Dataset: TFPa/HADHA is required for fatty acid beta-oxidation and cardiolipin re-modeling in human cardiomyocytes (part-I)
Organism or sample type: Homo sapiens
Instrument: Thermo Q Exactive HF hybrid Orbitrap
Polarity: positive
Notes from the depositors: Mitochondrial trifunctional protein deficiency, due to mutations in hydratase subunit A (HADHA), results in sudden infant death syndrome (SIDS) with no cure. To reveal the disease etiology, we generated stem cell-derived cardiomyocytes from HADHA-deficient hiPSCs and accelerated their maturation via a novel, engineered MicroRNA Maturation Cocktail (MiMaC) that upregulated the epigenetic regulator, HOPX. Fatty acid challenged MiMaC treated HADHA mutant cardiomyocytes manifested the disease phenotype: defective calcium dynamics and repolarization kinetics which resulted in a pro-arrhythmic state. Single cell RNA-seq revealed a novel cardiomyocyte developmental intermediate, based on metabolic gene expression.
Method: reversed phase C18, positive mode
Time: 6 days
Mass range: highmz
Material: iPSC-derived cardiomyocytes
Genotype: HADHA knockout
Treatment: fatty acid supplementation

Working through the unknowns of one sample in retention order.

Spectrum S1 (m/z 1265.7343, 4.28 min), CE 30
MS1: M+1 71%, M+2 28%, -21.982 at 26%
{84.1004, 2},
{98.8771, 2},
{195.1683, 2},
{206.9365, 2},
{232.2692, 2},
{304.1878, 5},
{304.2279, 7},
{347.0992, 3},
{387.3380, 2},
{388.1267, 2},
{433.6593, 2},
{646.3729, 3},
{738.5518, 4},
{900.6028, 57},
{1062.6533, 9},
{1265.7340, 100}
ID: Losses from the precursor: C8H13NO5 to 1062.6533. Ion formula probably C60H110N2NaO24+.

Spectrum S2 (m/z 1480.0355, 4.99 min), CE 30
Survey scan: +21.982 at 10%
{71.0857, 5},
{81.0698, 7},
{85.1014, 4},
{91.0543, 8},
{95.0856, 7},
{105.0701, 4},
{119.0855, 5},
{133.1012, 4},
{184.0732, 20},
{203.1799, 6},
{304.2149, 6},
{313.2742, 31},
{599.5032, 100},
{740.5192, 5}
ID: By mass alone: 119.0855 C9H11+, 95.0856 C7H11+, 91.0543 C7H7+, 81.0698 C6H9+. No formula scored well. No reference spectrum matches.

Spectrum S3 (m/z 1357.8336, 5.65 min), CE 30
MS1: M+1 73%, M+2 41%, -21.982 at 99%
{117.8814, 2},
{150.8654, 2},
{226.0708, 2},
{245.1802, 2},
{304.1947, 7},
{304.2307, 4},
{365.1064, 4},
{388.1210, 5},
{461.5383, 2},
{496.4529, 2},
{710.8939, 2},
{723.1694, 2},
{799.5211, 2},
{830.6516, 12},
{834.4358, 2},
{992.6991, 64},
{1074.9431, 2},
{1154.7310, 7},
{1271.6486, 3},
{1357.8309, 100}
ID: Ion formula probably C68H122N2NaO23+. Another ion of the same compound would help confirm this.

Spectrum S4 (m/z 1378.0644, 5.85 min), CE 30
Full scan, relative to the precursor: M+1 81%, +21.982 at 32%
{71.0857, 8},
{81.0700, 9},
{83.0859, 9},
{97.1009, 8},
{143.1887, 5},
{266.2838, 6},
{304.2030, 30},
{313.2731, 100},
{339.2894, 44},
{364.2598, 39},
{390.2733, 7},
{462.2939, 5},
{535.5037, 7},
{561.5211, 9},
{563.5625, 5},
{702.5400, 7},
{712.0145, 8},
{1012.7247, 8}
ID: By mass alone: 97.1009 C7H13+, 83.0859 C6H11+, 81.0700 C6H9+, 71.0857 C5H11+. No formula scored well. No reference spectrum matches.

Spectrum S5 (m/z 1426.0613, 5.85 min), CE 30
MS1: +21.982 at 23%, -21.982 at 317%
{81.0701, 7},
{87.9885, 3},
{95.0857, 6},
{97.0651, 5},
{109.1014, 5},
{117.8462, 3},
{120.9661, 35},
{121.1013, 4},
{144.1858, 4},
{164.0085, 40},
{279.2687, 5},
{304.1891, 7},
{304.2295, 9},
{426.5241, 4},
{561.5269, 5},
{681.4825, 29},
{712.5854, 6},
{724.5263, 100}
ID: By mass alone: 95.0857 C7H11+, 81.0701 C6H9+. No formula scored well. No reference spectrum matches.

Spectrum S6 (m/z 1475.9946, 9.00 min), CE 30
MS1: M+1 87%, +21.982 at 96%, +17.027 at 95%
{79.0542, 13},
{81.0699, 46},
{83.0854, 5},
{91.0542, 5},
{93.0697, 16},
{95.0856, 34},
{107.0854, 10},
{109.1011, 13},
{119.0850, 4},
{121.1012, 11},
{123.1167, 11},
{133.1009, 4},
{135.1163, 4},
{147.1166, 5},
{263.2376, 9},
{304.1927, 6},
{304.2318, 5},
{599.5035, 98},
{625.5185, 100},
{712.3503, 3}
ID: Ion formula probably C83H145O17P2+. Some main peaks are unassigned, so the spectrum may be mixed.

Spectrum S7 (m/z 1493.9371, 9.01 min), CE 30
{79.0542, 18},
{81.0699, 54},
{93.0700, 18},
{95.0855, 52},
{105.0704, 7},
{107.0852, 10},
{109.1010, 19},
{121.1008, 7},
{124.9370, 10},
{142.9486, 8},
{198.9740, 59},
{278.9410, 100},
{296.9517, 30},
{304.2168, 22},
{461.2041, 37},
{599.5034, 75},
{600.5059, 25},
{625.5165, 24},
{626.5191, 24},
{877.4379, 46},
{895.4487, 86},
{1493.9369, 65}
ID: By mass alone: 121.1008 C9H13+, 109.1010 C8H13+, 107.0852 C8H11+, 105.0704 C8H9+, 95.0855 C7H11+, 93.0700 C7H9+, 81.0699 C6H9+, 79.0542 C6H7+. No formula scored well. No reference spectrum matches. The spectrum may be mixed.

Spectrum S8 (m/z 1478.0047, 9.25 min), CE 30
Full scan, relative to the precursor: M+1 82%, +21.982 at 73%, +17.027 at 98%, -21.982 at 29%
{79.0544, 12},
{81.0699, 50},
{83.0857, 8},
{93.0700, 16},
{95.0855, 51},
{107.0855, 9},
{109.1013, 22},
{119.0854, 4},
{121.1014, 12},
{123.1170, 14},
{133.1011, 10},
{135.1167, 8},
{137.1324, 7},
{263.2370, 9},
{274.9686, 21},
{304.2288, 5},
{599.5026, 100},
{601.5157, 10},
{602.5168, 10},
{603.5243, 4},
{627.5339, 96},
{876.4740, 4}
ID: Ion formula probably C83H147O17P2+.

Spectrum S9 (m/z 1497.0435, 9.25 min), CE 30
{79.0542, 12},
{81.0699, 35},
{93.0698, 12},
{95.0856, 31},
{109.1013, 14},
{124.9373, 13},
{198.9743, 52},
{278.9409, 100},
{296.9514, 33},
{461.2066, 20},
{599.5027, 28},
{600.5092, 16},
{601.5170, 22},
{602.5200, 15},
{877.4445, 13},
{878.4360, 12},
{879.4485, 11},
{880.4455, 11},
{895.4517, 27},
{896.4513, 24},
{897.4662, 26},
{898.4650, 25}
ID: Ion formula probably C83H150NO17P2+. The selected precursor is its M+2 isotope peak. The spectrum may be mixed.

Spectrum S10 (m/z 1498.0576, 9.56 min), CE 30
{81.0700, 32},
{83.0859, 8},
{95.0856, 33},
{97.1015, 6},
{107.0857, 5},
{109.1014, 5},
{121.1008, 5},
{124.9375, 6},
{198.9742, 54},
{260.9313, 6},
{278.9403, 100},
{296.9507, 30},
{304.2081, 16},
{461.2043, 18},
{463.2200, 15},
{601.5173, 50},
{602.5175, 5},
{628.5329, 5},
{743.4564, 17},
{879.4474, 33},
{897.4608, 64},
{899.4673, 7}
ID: Ion formula probably C83H152NO17P2+. The selected precursor is its M+1 isotope peak. The spectrum may be mixed.

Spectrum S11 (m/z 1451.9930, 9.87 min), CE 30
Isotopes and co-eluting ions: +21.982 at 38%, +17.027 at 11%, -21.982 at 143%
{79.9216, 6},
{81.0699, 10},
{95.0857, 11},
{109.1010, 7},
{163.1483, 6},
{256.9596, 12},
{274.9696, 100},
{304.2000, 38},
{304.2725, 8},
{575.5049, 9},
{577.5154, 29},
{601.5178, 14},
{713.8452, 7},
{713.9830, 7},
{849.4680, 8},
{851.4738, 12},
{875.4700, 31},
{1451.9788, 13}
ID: Tentatively the lipid CL 70:4 (C79H146O17P2, [M+Na]+). Another ion of the same compound would help confirm this.

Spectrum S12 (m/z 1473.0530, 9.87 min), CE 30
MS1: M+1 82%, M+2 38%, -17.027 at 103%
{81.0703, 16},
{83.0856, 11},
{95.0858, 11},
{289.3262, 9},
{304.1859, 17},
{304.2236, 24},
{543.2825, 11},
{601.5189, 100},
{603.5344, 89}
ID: Fragment formulas: 95.0858 C7H11+, 83.0856 C6H11+, 81.0703 C6H9+. Composition C81H152NO17P2+; not identified further. Some main peaks are unassigned, so the spectrum may be mixed.

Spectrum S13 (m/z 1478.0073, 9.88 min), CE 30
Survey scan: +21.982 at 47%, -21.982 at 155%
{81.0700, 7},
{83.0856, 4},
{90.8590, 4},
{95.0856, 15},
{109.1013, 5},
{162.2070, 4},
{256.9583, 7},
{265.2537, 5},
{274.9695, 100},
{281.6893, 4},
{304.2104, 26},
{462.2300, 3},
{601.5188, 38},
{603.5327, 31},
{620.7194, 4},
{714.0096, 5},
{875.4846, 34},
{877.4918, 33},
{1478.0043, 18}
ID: Ion formula probably C81H148NaO17P2+.

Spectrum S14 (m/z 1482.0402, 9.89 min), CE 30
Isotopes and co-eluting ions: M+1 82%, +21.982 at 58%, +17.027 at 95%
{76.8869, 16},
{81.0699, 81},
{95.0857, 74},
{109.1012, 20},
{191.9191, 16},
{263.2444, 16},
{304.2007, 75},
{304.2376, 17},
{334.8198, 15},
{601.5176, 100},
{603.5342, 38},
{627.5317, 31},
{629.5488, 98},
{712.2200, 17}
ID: Ion formula probably C83H151O17P2+. Another ion of the same compound would help confirm this. Some main peaks are unassigned, so the spectrum may be mixed.

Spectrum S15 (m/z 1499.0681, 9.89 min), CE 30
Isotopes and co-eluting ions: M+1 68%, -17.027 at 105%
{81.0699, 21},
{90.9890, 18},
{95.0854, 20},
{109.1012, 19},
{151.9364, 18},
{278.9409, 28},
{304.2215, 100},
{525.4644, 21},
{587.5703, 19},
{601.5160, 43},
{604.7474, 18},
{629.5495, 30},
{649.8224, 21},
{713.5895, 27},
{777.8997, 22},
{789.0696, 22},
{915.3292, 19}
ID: Ion formula probably C83H154NO17P2+. A better scan would help confirm this. Some main peaks are unassigned, so the spectrum may be mixed.

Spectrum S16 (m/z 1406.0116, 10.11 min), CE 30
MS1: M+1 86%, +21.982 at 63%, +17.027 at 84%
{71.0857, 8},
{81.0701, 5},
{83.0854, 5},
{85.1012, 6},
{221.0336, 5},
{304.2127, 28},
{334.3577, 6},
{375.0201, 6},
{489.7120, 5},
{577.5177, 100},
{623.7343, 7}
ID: Fragments: 221.0336 C4H15O6P2+, 85.1012 C6H13+, 83.0854 C6H11+, 81.0701 C6H9+, 71.0857 C5H11+. Ion formula probably C77H147O17P2+. Some main peaks are unassigned, so the spectrum may be mixed.

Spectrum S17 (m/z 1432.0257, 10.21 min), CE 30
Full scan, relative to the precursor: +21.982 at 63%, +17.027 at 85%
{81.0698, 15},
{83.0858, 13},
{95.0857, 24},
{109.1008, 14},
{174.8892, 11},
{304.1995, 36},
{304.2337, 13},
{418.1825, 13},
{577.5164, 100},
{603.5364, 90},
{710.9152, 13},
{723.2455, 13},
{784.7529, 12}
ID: Fragments: 109.1008 C8H13+, 95.0857 C7H11+, 83.0858 C6H11+, 81.0698 C6H9+. Composition C79H149O17P2+; not identified further. Some main peaks are unassigned, so the spectrum may be mixed.

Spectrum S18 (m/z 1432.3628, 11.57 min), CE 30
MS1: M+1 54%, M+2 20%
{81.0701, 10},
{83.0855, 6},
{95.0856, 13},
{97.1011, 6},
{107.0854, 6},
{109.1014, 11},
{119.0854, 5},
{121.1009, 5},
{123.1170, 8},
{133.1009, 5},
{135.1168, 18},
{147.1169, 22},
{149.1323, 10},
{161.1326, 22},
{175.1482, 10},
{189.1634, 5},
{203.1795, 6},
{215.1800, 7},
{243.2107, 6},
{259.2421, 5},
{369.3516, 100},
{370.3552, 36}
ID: By mass alone: 161.1326 C12H17+, 149.1323 C11H17+, 147.1169 C11H15+, 135.1168 C10H15+, 123.1170 C9H15+, 109.1014 C8H13+, 95.0856 C7H11+, 81.0701 C6H9+. No formula scored well. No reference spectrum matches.
